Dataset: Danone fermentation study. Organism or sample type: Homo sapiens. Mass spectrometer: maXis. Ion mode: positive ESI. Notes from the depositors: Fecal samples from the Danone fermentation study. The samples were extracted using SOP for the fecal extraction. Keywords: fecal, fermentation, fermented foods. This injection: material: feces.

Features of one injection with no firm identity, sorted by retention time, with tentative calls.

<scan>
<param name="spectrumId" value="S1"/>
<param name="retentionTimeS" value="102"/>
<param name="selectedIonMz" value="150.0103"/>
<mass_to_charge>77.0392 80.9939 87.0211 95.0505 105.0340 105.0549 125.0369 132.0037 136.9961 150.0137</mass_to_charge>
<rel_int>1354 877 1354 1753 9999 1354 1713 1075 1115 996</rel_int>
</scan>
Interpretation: No confident match or formula.

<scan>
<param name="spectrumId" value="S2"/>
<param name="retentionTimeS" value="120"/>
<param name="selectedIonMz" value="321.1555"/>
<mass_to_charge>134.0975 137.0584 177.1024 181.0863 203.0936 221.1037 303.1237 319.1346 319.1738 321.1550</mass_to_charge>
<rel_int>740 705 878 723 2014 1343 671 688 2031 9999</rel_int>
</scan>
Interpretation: Unassigned.

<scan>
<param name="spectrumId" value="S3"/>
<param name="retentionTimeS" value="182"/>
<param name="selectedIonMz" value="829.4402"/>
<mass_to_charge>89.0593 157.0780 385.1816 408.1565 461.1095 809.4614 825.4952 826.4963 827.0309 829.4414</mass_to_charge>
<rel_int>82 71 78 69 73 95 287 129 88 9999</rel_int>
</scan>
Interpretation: Fragments with one fitting formula: 89.0593 C4H9O2+. Often a marker: 89.0593 (polyethylene glycol unit); isomers are possible.

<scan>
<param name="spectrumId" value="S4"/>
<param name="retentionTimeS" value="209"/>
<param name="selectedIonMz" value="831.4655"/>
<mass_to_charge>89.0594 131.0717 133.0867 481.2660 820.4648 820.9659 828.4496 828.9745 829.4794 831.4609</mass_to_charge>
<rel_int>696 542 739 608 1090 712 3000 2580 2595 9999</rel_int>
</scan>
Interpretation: Fragments with one fitting formula: 89.0594 C4H9O2+. Often a marker: 89.0594 (polyethylene glycol unit); isomers are possible.

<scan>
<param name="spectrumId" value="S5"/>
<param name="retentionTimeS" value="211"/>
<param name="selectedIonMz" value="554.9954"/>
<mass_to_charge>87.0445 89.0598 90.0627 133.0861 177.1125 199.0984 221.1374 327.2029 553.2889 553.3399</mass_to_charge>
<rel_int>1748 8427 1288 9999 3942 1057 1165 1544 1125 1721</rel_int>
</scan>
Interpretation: Fragments with one fitting formula: 133.0861 C6H13O3+, 89.0598 C4H9O2+, 87.0445 C4H7O2+. Often a marker: 133.0861 (polyethylene glycol unit), 89.0598 (polyethylene glycol unit); isomers are possible.

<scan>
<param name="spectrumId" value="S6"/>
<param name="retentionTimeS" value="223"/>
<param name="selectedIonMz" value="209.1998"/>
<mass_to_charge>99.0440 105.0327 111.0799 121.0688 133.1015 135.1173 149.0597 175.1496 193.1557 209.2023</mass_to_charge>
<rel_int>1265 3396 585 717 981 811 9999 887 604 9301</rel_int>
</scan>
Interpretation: Fragments with one fitting formula: 135.1173 C10H15+.

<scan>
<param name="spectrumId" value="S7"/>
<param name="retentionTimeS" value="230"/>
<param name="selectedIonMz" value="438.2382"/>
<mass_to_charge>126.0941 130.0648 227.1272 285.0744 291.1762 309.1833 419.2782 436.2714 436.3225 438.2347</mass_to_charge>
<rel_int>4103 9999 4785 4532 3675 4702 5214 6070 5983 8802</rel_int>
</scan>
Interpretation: Best ion formula, uncertain: C25H32N3O4+.

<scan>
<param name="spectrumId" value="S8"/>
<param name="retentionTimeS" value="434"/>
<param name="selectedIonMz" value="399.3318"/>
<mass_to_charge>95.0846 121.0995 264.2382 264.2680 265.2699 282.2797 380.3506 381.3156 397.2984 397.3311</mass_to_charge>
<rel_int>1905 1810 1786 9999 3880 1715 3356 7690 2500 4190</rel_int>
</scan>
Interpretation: No confident match or formula.

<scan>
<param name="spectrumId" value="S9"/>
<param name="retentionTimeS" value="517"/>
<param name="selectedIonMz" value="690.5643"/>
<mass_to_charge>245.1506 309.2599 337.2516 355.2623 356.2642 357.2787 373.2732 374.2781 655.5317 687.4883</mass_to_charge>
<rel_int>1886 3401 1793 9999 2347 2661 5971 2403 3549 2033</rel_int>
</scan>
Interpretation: [M+NH4]+ of C42H72O6; a weak lead is CCCCCCCCC=CCCCCCCCC(=O)OC1CCC2(C)C(C1)CC(O)C1C2CC(O)C2(C)C(C(C)CCC(=O)O)CCC12 or something close to it. Class: Steroids and steroid derivatives. This scan alone may not settle the call.
Peak formulas, by exact mass: 337.2516: C24H33O+; 355.2623: C24H35O2+; 357.2787: C24H37O2+; 373.2732: C24H37O3+; 655.5317: C42H71O5+

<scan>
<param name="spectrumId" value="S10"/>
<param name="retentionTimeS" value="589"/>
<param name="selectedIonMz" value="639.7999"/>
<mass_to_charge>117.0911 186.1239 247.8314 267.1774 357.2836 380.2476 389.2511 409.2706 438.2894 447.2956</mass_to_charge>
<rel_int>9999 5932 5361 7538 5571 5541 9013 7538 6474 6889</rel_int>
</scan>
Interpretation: Fragments with one fitting formula: 117.0911 C6H13O2+.

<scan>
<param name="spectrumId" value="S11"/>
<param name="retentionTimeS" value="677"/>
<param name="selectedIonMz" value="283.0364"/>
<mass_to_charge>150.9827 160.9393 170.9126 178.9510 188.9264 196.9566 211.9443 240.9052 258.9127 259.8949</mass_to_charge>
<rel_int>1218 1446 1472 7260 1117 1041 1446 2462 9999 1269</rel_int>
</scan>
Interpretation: Reads as inorganic or metal-containing ion.

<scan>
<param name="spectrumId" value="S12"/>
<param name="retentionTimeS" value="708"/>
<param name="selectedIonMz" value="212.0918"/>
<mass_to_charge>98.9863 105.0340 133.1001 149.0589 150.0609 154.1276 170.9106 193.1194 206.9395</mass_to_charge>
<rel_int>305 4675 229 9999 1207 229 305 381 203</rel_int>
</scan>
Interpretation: Likely formula C10H10O4 ([M+NH4]+, ion C10H14NO4+).
Structure candidates for C10H10O4 [M+NH4]+, most likely first: 2-formyloxyethyl benzoate, O=COCCOC(=O)c1ccccc1 (in silico): 0.19; not listed: 0.81
Peak formulas, by exact mass: 105.0340: C7H5O+; 149.0589: C9H9O2+

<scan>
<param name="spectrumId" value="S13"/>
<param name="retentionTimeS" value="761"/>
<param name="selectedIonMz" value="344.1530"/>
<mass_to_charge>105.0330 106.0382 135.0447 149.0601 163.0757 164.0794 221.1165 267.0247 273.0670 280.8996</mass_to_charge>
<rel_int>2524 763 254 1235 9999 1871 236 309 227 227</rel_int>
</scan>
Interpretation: Formula candidates: C16H26NO5S+ 0.13.

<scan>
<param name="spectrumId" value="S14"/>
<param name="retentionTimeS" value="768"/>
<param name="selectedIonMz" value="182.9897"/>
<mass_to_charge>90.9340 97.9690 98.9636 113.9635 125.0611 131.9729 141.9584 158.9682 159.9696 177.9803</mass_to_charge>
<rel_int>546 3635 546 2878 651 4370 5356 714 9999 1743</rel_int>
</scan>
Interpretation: Reads as inorganic or metal-containing ion.
